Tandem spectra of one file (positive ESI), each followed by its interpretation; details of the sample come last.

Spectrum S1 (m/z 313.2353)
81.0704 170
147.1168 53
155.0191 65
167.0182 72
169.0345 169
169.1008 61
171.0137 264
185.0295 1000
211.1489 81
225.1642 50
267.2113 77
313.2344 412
Ion formula C16H34NaO4+; adduct and structure open. Another ion of the same compound would help confirm this. Some main peaks are unassigned, so the spectrum may be mixed. It comes off at 348 s.

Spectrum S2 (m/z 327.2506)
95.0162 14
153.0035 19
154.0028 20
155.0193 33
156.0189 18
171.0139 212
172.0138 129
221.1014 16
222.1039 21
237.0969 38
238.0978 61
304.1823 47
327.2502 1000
Ion formula C17H36NaO4+; adduct and structure open. Another ion of the same compound would help confirm this. It comes off at 347 s.

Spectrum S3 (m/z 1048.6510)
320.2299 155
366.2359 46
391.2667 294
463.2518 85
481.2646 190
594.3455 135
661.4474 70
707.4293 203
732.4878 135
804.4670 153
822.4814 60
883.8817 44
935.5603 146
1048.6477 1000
[M+Na]+ of C51H91N7O14; a weak lead is CC(C)CCCCCCCC(O)CC(=O)NC(CCC(=O)O)C(=O)NC(CC(C)C)C(=O)NC(CC(C)C)C(=O)NC(C(=O)NC(CC(=O)O)C(=O)NC(CC(C)C)C(=O)NC(CC(C)C)C(=O)O)C(C)C or something close to it. Estimated probability 0.54. It comes off at 351 s.
Chance of each structure for C51H91N7O14 [M+Na]+: CC(C)CCCCCCCC(O)CC(=O)NC(CCC(=O)O)C(=O)NC(CC(C)C)C(=O)NC(CC(C)C)C(=O)NC(C(=O)NC(CC(=O)O)C(=O)NC(CC(C)C)C(=O)NC(CC(C)C)C(=O)O)C(C)C (0.54); other (0.46)
Peak assignments: 1048.6477 precursor; 935.5603 C48H79N4O14+; 391.2667 C16H35N6O5+; 320.2299 C13H30N5O4+

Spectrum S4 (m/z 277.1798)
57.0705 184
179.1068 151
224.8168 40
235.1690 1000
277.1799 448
[M+H]+ of C17H24O3; a weak lead is (2,6-ditert-butyl-4-formylphenyl) acetate, CC(=O)Oc1c(C(C)(C)C)cc(C=O)cc1C(C)(C)C or something close to it. Estimated probability 0.51. It comes off at 344 s.
Chance of each structure for C17H24O3 [M+H]+: (2,6-ditert-butyl-4-formylphenyl) acetate, CC(=O)Oc1c(C(C)(C)C)cc(C=O)cc1C(C)(C)C (0.31); (2,4-ditert-butyl-6-formylphenyl) acetate, CC(=O)Oc1c(C=O)cc(C(C)(C)C)cc1C(C)(C)C (0.05); (3,6-ditert-butyl-2-formylphenyl) acetate, CC(=O)Oc1c(C(C)(C)C)ccc(C(C)(C)C)c1C=O (0.03); CC(=O)OC=C1C=C(C(C)(C)C)C(=O)C(C(C)(C)C)=C1 (0.03); other (0.58)
Peak assignments: 277.1799 precursor; 235.1690 C15H23O2+ (C2H2O lost); 179.1068 C11H15O2+ (C6H10O lost); 57.0705 C4H9+

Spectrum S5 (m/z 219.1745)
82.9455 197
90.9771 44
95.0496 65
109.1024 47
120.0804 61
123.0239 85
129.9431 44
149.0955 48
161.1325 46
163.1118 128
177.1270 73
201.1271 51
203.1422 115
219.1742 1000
Neutral losses: C3H6 to 177.1270, C4H8 to 163.1118. Low-mass fragments fit 163.1118 C11H15O+, 161.1325 C12H17+, 95.0496 C6H7O+. It comes off at 330 s.

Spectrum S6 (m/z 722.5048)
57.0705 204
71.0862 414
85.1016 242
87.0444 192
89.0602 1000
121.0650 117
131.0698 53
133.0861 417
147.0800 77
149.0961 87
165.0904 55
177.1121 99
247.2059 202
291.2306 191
[M+NH4]+ of C37H68O12; a weak lead is CCCCCCCCCc1ccc(OCCOCCOCCOCCOCCOCCOCCOCCOCCOCCOCCO)cc1 or something close to it. Class: Phenol ethers. Estimated probability 0.53. It comes off at 349 s.
Chance of each structure for C37H68O12 [M+NH4]+: CCCCCCCCCc1ccc(OCCOCCOCCOCCOCCOCCOCCOCCOCCOCCOCCO)cc1 (0.37); CCCCCCC(C)(C)c1ccc(OCCOCCOCCOCCOCCOCCOCCOCCOCCOCCOCCO)cc1 (0.11); CCC(C)CCC(CC)c1ccc(OCCOCCOCCOCCOCCOCCOCCOCCOCCOCCOCCO)cc1 (0.06); other (0.46)
Peak assignments: 247.2059 C17H27O+; 177.1121 C8H17O4+; 165.0904 C10H13O2+; 149.0961 C10H13O+; 147.0800 C10H11O+; 133.0861 C6H13O3+; 131.0698 C6H11O3+; 121.0650 C8H9O+; 89.0602 C4H9O2+; 87.0444 C4H7O2+; 85.1016 C6H13+; 71.0862 C5H11+; 57.0705 C4H9+

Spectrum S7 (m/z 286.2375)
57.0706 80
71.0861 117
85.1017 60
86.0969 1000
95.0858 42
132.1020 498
[M+H]+ of C16H31NO3; a weak lead is 2-(decanoylamino)hexanoic acid, CCCCCCCCCC(=O)NC(CCCC)C(=O)O or something close to it. Estimated probability 0.51. It comes off at 333 s.
Chance of each structure for C16H31NO3 [M+H]+: Leu-C10:0, CCCCCCCCCC(=O)NC(CC(C)C)C(=O)O (0.30); 2-(decanoylamino)hexanoic acid, CCCCCCCCCC(=O)NC(CCCC)C(=O)O (0.04); 2-(decanoylamino)-3-methylpentanoic acid, CCCCCCCCCC(=O)NC(C(=O)O)C(C)CC (in silico) (0.03); other (0.63)
Peak assignments: 132.1020 C6H14NO2+; 95.0858 C7H11+; 86.0969 C5H12N+; 85.1017 C6H13+; 71.0861 C5H11+; 57.0706 C4H9+

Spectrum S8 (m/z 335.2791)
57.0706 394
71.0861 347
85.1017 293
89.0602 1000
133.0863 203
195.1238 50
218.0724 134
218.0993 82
[M+H]+ of C18H38O5; a weak lead is 2-[2-[2-(2-decoxyethoxy)ethoxy]ethoxy]ethanol, CCCCCCCCCCOCCOCCOCCOCCO or something close to it. Estimated probability 0.69. It comes off at 340 s.
Chance of each structure for C18H38O5 [M+H]+: 2-[2-[2-(2-decoxyethoxy)ethoxy]ethoxy]ethanol, CCCCCCCCCCOCCOCCOCCOCCO (0.69); other (0.31)
Peak assignments: 195.1238 C8H19O5+; 85.1017 C6H13+; 71.0861 C5H11+; 57.0706 C4H9+

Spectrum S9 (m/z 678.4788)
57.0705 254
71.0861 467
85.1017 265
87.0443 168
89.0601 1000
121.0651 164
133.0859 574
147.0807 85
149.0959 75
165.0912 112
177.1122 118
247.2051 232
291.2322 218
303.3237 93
[M+NH4]+ of C35H64O11; a weak lead is CC(C)CCCCCCc1ccc(OCCOCCOCCOCCOCCOCCOCCOCCOCCOCCO)cc1 or something close to it. Estimated probability 0.52. It comes off at 349 s.
Chance of each structure for C35H64O11 [M+NH4]+: CCCCCCCCCc1ccc(OCCOCCOCCOCCOCCOCCOCCOCCOCCOCCO)cc1 (0.29); CCCCCCC(C)(C)c1ccc(OCCOCCOCCOCCOCCOCCOCCOCCOCCOCCO)cc1 (0.14); CC(C)C(C)CC(C)(C)c1ccc(OCCOCCOCCOCCOCCOCCOCCOCCOCCOCCO)cc1 (0.06); CC(C)CCCCCCc1ccc(OCCOCCOCCOCCOCCOCCOCCOCCOCCOCCO)cc1 (0.03); other (0.48)
Peak assignments: 291.2322 C19H31O2+; 247.2051 C17H27O+; 177.1122 C8H17O4+; 165.0912 C10H13O2+; 149.0959 C10H13O+; 147.0807 C10H11O+; 133.0859 C6H13O3+; 121.0651 C8H9O+; 89.0601 C4H9O2+; 87.0443 C4H7O2+; 85.1017 C6H13+; 71.0861 C5H11+; 57.0705 C4H9+

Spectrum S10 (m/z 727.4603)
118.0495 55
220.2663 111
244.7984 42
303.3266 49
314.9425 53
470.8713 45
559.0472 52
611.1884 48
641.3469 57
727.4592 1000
Ion formula C37H68NaO12+; adduct and structure open. Another ion of the same compound would help confirm this. It comes off at 349 s.

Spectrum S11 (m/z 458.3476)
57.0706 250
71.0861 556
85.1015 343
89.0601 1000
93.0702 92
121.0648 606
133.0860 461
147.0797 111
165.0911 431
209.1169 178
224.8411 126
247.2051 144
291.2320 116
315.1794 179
[M+NH4]+ of C25H44O6; a weak lead is CCCCCCCCCc1ccc(OCCOCCOCCOCCOCCO)cc1 or something close to it. Class: Benzene and substituted derivatives. Estimated probability 0.51. It comes off at 353 s.
Chance of each structure for C25H44O6 [M+NH4]+: CCCCCCCCCc1ccc(OCCOCCOCCOCCOCCO)cc1 (0.17); CCCCCCC(C)(C)c1ccc(OCCOCCOCCOCCOCCO)cc1 (0.13); other (0.70)
Peak assignments: 247.2051 C17H27O+; 209.1169 C12H17O3+; 165.0911 C10H13O2+; 147.0797 C10H11O+; 121.0648 C8H9O+; 93.0702 C7H9+; 85.1015 C6H13+; 71.0861 C5H11+; 57.0706 C4H9+

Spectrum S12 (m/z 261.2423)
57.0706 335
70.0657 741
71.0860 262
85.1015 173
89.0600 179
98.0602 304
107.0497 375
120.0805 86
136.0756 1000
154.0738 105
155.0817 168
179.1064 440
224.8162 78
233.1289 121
Low-mass fragments fit 89.0600 C4H9O2+, 85.1015 C6H13+, 71.0860 C5H11+. It comes off at 345 s.

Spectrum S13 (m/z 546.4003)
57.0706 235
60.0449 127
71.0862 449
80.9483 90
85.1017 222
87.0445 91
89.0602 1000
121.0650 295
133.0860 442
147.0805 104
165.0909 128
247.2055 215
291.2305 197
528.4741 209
[M+NH4]+ of C29H52O8; best candidate, uncertain: CCCCCCCCCc1ccc(OCCOCCOCCOCCOCCOCCOCCO)cc1. Class: Phenol ethers. Estimated probability 0.53. It comes off at 352 s.
Chance of each structure for C29H52O8 [M+NH4]+: CCCCCCCCCc1ccc(OCCOCCOCCOCCOCCOCCOCCO)cc1 (0.53); CCCCCCC(C)(C)c1ccc(OCCOCCOCCOCCOCCOCCOCCO)cc1 (0.09); CCC(C)CCC(CC)c1ccc(OCCOCCOCCOCCOCCOCCOCCO)cc1 (0.04); other (0.34)
Peak assignments: 247.2055 C17H27O+; 165.0909 C10H13O2+; 147.0805 C10H11O+; 121.0650 C8H9O+; 87.0445 C4H7O2+; 85.1017 C6H13+; 71.0862 C5H11+; 57.0706 C4H9+

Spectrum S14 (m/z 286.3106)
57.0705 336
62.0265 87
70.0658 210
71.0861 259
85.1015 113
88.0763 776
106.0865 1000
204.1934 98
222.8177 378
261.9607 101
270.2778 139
C18H40NO+; most likely C18H39NO as [M+H]+. No structure assigned. A better scan would help confirm this. Estimated probability 0.89. It comes off at 336 s.
Peak assignments: 88.0763 C4H10NO+; 85.1015 C6H13+; 71.0861 C5H11+; 70.0658 C4H8N+; 57.0705 C4H9+

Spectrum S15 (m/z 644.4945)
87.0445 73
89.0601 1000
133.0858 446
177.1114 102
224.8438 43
C32H70NO11+; most likely C32H66O11 as [M+NH4]+. No structure assigned. Estimated probability 0.88. It comes off at 352 s.
Chance of each structure for C32H66O11 [M+NH4]+: CCCCCCCCCCCCOCCOCCOCCOCCOCCOCCOCCOCCOCCOCCO (0.37); CC(C)CC(C)CC(CC(C)C)OCCOCCOCCOCCOCCOCCOCCOCCOCCOCCO (0.06); CCCCCCCCCCC(C)OCCOCCOCCOCCOCCOCCOCCOCCOCCOCCO (in silico) (0.04); other (0.53)
Peak assignments: 177.1114 C8H17O4+; 133.0858 C6H13O3+; 89.0601 C4H9O2+; 87.0445 C4H7O2+

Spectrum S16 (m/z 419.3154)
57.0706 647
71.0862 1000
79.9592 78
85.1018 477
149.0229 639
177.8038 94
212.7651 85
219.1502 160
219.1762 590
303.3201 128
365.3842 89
C26H43O4+; most likely C26H42O4 as [M+H]+. No structure assigned. Class: Benzene and substituted derivatives. Estimated probability 0.93. It comes off at 350 s.
Chance of each structure for C26H42O4 [M+H]+: Diisononyl phthalate, CC(C)CCCCCCOC(=O)c1ccccc1C(=O)OCCCCCCC(C)C (0.30); Bis(3,5,5-trimethylhexyl) phthalate, CC(CCOC(=O)c1ccccc1C(=O)OCCC(C)CC(C)(C)C)CC(C)(C)C (0.05); bis(2,4-dimethylheptyl) benzene-1,2-dicarboxylate, CCCC(C)CC(C)COC(=O)c1ccccc1C(=O)OCC(C)CC(C)CCC (0.03); other (0.62)
Peak assignments: 149.0229 C8H5O3+; 85.1018 C6H13+; 71.0862 C5H11+; 57.0706 C4H9+

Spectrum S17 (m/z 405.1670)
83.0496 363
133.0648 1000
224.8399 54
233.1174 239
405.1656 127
Candidate ion formulas, none certain: C18H30O8P+ (score 0.42, explains 77%); C23H26NaO5+ (score 0.35, explains 77%). Low-mass fragments fit 83.0496 C5H7O+. It comes off at 351 s.

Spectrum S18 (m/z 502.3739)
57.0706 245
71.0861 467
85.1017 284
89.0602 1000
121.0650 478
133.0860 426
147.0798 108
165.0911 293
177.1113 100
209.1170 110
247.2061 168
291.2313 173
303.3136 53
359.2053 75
[M+NH4]+ of C27H48O7; a weak lead is CCCCCCCCCc1ccc(OCCOCCOCCOCCOCCOCCO)cc1 or something close to it. Class: Benzene and substituted derivatives. Estimated probability 0.51. It comes off at 352 s.
Chance of each structure for C27H48O7 [M+NH4]+: CCCCCCC(C)(C)c1ccc(OCCOCCOCCOCCOCCOCCO)cc1 (0.21); CCCCCCCCCc1ccc(OCCOCCOCCOCCOCCOCCO)cc1 (0.14); other (0.65)
Peak assignments: 247.2061 C17H27O+; 209.1170 C12H17O3+; 165.0911 C10H13O2+; 147.0798 C10H11O+; 121.0650 C8H9O+; 85.1017 C6H13+; 71.0861 C5H11+; 57.0706 C4H9+

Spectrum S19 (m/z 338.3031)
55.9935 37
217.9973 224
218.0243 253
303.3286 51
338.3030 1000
Ion formula C19H41NNaO2+; adduct and structure open. Another ion of the same compound would help confirm this. It comes off at 338 s.

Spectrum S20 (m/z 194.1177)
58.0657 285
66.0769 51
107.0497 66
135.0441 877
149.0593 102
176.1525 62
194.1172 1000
[M]+ of C11H16NO2; best candidate, uncertain: (4-carboxyphenyl)methyl-trimethylazanium, C[N+](C)(C)Cc1ccc(C(=O)O)cc1. Estimated probability 0.57. It comes off at 338 s.
Chance of each structure for C11H16NO2 [M]+: (4-carboxyphenyl)methyl-trimethylazanium, C[N+](C)(C)Cc1ccc(C(=O)O)cc1 (0.57); (3-carboxyphenyl)methyl-trimethylazanium, C[N+](C)(C)Cc1cccc(C(=O)O)c1 (0.06); other (0.37)
Peak assignments: 194.1172 precursor; 149.0593 C9H9O2+ (C2H7N lost); 135.0441 C8H7O2+ (C3H9N lost); 107.0497 C7H7O+ (C4H9NO lost); 58.0657 C3H8N+

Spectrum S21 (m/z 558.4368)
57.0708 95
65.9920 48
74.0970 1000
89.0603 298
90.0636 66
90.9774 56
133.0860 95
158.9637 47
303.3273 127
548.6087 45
Low-mass fragments fit 133.0860 C6H13O3+, 89.0603 C4H9O2+. It comes off at 352 s.

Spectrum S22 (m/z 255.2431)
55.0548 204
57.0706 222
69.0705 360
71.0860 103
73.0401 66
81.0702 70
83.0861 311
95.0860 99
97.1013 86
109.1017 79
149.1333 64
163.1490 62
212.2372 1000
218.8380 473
Tentative composition C15H31N2O+. Estimated probability 0.76. It comes off at 341 s.
Peak assignments: 212.2372 C14H30N+ (HNCO lost); 163.1490 C12H19+ (C3H12N2O lost); 109.1017 C8H13+; 97.1013 C7H13+; 95.0860 C7H11+; 83.0861 C6H11+; 81.0702 C6H9+; 73.0401 C2H5N2O+; 71.0860 C5H11+; 69.0705 C5H9+; 57.0706 C4H9+; 55.0548 C4H7+

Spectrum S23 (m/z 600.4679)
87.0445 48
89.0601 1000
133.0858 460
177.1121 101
[M+NH4]+ of C30H62O10; probably Polidocanol, CCCCCCCCCCCCOCCOCCOCCOCCOCCOCCOCCOCCOCCO or a near isomer. Class: Organooxygen compounds. Estimated probability 0.86. It comes off at 353 s.
Chance of each structure for C30H62O10 [M+NH4]+: Polidocanol, CCCCCCCCCCCCOCCOCCOCCOCCOCCOCCOCCOCCOCCO (0.86); other (0.14)
Peak assignments: 177.1121 C8H17O4+; 133.0858 C6H13O3+; 89.0601 C4H9O2+; 87.0445 C4H7O2+

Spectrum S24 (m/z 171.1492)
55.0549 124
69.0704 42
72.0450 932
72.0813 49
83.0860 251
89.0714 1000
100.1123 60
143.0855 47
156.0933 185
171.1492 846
C9H19N2O+; most likely C9H18N2O as [M+H]+. No structure assigned. Estimated probability 0.88. It comes off at 340 s.
Chance of each structure for C9H18N2O [M+H]+: 3-Cyclohexyl-1,1-dimethylurea, CN(C)C(=O)NC1CCCCC1 (0.27); other (0.73)
Peak assignments: 171.1492 precursor; 100.1123 C6H14N+ (C3H5NO lost); 89.0714 C3H9N2O+ (C6H10 lost); 83.0860 C6H11+ (C3H8N2O lost); 72.0813 C4H10N+ (C5H9NO lost); 72.0450 C3H6NO+ (C6H13N lost); 69.0704 C5H9+; 55.0549 C4H7+

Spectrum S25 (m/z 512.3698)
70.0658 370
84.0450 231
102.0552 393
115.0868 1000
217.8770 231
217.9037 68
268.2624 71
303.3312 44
C27H50N3O6+; most likely C27H49N3O6 as [M+H]+. No structure assigned. Class: Carboxylic acids and derivatives. Estimated probability 0.87. It comes off at 338 s.
Chance of each structure for C27H49N3O6 [M+H]+: CCCCCCCCCCCCCCC(O)CC(=O)NC(CCC(=O)O)C(=O)N1CCCC1C(N)=O (in silico) (0.06); CCCCCCCCCCCCCCC(O)CC(=O)NC(CCC(=O)O)C(=O)NC1CCCNC1=O (in silico) (0.04); other (0.90)
Peak assignments: 115.0868 C5H11N2O+; 102.0552 C4H8NO2+; 84.0450 C4H6NO+; 70.0658 C4H8N+

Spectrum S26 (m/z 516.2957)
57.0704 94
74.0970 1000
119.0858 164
Candidate ion formulas, none certain: C29H42NO7+ (score 0.74, explains 74%). Under C29H42NO7+: fragments: 119.0858 C9H11+, 74.0970 C4H12N+, 57.0704 C4H9+. It comes off at 333 s.

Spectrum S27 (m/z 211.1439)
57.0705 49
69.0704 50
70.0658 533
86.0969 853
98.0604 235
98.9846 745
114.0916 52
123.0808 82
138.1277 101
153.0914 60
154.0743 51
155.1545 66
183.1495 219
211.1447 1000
[M+H]+ of C11H18N2O2; a weak lead is Cyclo(proline-leucine), CC(C)CC1NC(=O)C2CCCN2C1=O or something close to it. Estimated probability 0.58. It comes off at 334 s.
Chance of each structure for C11H18N2O2 [M+H]+: Cyclo(proline-leucine), CC(C)CC1NC(=O)C2CCCN2C1=O (0.19); CC(C)CC1C(=O)NC2CCCN2C1=O (0.04); other (0.77)
Peak assignments: 211.1447 precursor; 183.1495 C10H19N2O+ (CO lost); 155.1545 C9H19N2+ (C2O2 lost); 153.0914 C9H13O2+ (C2H6N2 lost); 138.1277 C9H16N+ (C2H3NO2 lost); 123.0808 C8H11O+ (C3H8N2O lost); 114.0916 C6H12NO+ (C5H7NO lost); 98.0604 C5H8NO+; 86.0969 C5H12N+; 70.0658 C4H8N+; 69.0704 C5H9+; 57.0705 C4H9+

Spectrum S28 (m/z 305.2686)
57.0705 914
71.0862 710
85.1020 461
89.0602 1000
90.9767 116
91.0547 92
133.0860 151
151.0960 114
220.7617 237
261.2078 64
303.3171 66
[M+H]+ of C17H36O4; a weak lead is 2-[2-(2-undecoxyethoxy)ethoxy]ethanol, CCCCCCCCCCCOCCOCCOCCO or something close to it. Class: Organooxygen compounds. Estimated probability 0.69. It comes off at 344 s.
Chance of each structure for C17H36O4 [M+H]+: 2-[2-(2-undecoxyethoxy)ethoxy]ethanol, CCCCCCCCCCCOCCOCCOCCO (0.69); 2-[2-[2-(2-methyldecoxy)ethoxy]ethoxy]ethanol, CCCCCCCCC(C)COCCOCCOCCO (0.04); other (0.27)
Peak assignments: 151.0960 C6H15O4+; 91.0547 C7H7+; 85.1020 C6H13+; 71.0862 C5H11+; 57.0705 C4H9+

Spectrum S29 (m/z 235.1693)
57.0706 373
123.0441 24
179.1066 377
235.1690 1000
Likely 3,5-Ditert-butyl-4-hydroxybenzaldehyde, CC(C)(C)c1cc(C=O)cc(C(C)(C)C)c1O (C15H22O2, [M+H]+). Estimated probability 0.88. It comes off at 340 s.
Chance of each structure for C15H22O2 [M+H]+: 3,5-Ditert-butyl-4-hydroxybenzaldehyde, CC(C)(C)c1cc(C=O)cc(C(C)(C)C)c1O (0.88); 3,5-Di-tert-butylsalicylaldehyde, CC(C)(C)c1cc(C=O)c(O)c(C(C)(C)C)c1 (0.06); other (0.06)
Peak assignments: 235.1690 precursor; 179.1066 C11H15O2+ (piece *c1cc(C=O)cc(C(C)(C)C)c1O); 123.0441 C7H7O2+; 57.0706 C4H9+ (piece *C(C)(C)C)

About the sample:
Organism: Bacillus subtilis
Acquired on: Q Exactive HF
Preparation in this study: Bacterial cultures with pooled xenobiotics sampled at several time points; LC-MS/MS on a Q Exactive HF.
Sample: method: Q Exactive HF; time: time point 6
Dataset: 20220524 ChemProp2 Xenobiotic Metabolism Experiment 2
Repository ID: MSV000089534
